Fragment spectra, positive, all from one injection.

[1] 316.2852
(57.0708, 3.47)  (60.0453, 4.26)[C2H6NO+]  (70.0659, 13.82)[C4H8N+]  (88.0764, 54.93)[C4H10NO+]  (106.0868, 100.00)[C4H12NO2+]  (107.0901, 5.06)  (255.2323, 12.03)[C16H31O2+ (C2H7NO lost)]  (256.2358, 3.62)  (298.3115, 4.28)  (316.2859, 33.13)[C18H38NO3+ (precursor)].
Best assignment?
Tentatively N,N-bis(2-hydroxyethyl)tetradecanamide, CCCCCCCCCCCCCC(=O)N(CCO)CCO or a related isomer (C18H37NO3, [M+H]+). Observed at 1372 s.
Ranked candidates for C18H37NO3 [M+H]+: N,N-bis(2-hydroxyethyl)tetradecanamide, CCCCCCCCCCCCCC(=O)N(CCO)CCO (0.61) | other (0.39)

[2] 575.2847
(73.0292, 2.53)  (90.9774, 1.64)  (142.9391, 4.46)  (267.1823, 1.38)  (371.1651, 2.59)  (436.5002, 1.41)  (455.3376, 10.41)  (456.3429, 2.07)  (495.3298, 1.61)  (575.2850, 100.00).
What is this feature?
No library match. Formula: undetermined. Precursor loses SO3 to 495.3298. Fragments with one fitting formula: 73.0292 C3H5O2+. Observed at 1372 s.

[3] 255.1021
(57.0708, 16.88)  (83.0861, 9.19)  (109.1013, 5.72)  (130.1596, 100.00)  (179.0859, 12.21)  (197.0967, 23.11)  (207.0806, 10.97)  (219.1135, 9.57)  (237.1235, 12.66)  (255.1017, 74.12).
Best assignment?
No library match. Formula: undetermined. Fragments with one fitting formula: 83.0861 C6H11+. Observed at 1372 s.

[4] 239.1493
(81.0343, 5.17)[C5H5O+ (C5H18O5 lost)]  (83.0862, 6.51)[C6H11+ (C4H12O6 lost)]  (89.0605, 100.00)[C4H9O2+ from *CCOCCO]  (95.0862, 11.98)[C7H11+ (C3H12O6 lost)]  (109.1016, 5.01)[C8H13+ (C2H10O6 lost)]  (133.0864, 42.19)[C6H13O3+ from *CCOCCOCCO]  (151.0970, 5.13)[C6H15O4+ from *OCCOCCOCCO]  (158.1548, 20.79)  (161.0714, 5.55)  (222.0765, 5.13).
Annotation?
Likely pentaethylene glycol, OCCOCCOCCOCCOCCO (C10H22O6, [M+H]+). Observed at 1373 s.
Ranked candidates for C10H22O6 [M+H]+: pentaethylene glycol, OCCOCCOCCOCCOCCO (0.75) | other (0.25)

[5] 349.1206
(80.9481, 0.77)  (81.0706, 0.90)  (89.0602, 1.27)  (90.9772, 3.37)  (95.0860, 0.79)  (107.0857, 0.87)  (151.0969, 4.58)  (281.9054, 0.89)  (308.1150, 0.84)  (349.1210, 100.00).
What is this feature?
Best ion formula, uncertain: C20H22KO3+. Another ion of the same compound would help confirm this. Observed at 1374 s.

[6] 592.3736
(57.0708, 23.05)[C4H9+]  (71.0863, 20.48)[C5H11+]  (85.1020, 23.86)[C6H13+]  (89.0604, 100.00)[C4H9O2+]  (133.0863, 36.18)[C6H13O3+]  (310.3106, 10.02)  (495.3903, 52.83)[C26H55O8+ (H3NO3S lost)]  (496.3927, 14.22)  (512.4177, 91.11)  (513.4216, 34.18).
Identity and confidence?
Tentatively CCCCCCCCCCCCOCCOCCOCCOCCOCCOCCOCCOS(=O)(=O)O or a related isomer (C26H54O11S, [M+NH4]+). Observed at 1375 s.
Ranked candidates for C26H54O11S [M+NH4]+: CCCCCCCCCCCCOCCOCCOCCOCCOCCOCCOCCOS(=O)(=O)O (0.52) | other (0.48)

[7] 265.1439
(57.0707, 13.23)[C4H9+]  (81.0341, 5.81)[C5H5O+ (C10H16O3 lost)]  (81.0704, 14.14)[C6H9+ (C9H12O4 lost)]  (95.0861, 5.45)[C7H11+ (C8H10O4 lost)]  (109.1012, 6.69)[C8H13+ (C7H8O4 lost)]  (129.9882, 5.17)  (149.0237, 100.00)[C8H5O3+ (C7H16O lost)]  (150.0270, 5.99)  (178.1586, 7.19)  (224.0930, 7.28).
Annotation?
C15H21O4+; most likely C15H20O4 as [M+H]+. No structure assigned. Observed at 1375 s.

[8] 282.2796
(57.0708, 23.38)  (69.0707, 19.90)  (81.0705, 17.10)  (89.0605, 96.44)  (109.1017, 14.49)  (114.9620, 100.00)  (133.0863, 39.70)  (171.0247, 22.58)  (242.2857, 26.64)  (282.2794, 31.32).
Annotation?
Best ion formula, uncertain: C18H36NO+. Much of the strong signal is not assigned to this ion. Observed at 1375 s.

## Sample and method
Species: Cyrtopodium glutiniferum
Instrument: Q Exactive Plus
Preparation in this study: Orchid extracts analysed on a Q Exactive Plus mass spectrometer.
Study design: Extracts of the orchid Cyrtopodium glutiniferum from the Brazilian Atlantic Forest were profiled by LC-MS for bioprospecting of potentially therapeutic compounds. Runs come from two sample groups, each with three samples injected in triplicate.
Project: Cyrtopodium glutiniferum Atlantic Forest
